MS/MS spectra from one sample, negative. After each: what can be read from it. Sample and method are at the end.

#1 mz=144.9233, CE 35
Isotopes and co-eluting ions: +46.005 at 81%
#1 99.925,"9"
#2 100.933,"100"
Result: Reads as inorganic or metal-containing ion. Retention time: 9.5 min.

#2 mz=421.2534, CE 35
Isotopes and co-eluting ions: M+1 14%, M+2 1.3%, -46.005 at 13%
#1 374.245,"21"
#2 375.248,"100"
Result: The ion is C22H34N3O5-. The selected precursor is its M+1 isotope peak. Retention time: 9.5 min.

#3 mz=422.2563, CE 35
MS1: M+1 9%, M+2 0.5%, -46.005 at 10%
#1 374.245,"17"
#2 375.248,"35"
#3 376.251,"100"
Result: Best ion formula, uncertain: C22H34N3O5-. The selected precursor is its M+2 isotope peak. Retention time: 9.5 min.

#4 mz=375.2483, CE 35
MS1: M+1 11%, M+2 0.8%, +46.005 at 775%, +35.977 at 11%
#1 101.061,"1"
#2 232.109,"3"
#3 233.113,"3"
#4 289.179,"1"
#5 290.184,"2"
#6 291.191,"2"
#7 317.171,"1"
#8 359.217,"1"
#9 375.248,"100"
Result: Best ion formula, uncertain: C21H32N3O3-. The selected precursor is its M+1 isotope peak. Retention time: 9.5 min.

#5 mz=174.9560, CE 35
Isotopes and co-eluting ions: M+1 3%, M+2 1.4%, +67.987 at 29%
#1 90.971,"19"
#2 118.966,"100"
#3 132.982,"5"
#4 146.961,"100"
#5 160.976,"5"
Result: Reads as calcium adduct ion (CaC3H3O6-). Retention time: 9.5 min.

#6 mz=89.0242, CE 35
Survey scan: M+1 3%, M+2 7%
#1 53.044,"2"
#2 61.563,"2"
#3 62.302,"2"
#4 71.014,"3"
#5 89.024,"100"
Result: The ion is C3H5O3-. A better scan would help confirm this. Retention time: 9.5 min.

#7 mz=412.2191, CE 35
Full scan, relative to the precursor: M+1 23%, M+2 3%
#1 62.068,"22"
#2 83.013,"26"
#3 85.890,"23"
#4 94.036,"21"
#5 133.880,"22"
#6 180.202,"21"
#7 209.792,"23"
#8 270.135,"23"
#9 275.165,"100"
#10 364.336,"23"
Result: Best ion formula, uncertain: C21H33ClN3O3-. The selected precursor is its M+2 isotope peak. Retention time: 9.5 min.

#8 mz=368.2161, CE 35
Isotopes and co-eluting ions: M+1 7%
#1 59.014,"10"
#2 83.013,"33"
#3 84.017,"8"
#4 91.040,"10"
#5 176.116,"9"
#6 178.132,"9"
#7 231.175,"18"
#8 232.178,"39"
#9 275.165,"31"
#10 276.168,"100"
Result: Best ion formula, uncertain: C20H31O6-. The selected precursor is its M+1 isotope peak. Retention time: 9.5 min.

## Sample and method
Organism: Homo sapiens
Mass spectrometer: Thermo Fusion Tribrid Orbitrap
Material: colon biopsy
Treatment: before FMT-AID
Clinical group: ulcerative colitis
Sample: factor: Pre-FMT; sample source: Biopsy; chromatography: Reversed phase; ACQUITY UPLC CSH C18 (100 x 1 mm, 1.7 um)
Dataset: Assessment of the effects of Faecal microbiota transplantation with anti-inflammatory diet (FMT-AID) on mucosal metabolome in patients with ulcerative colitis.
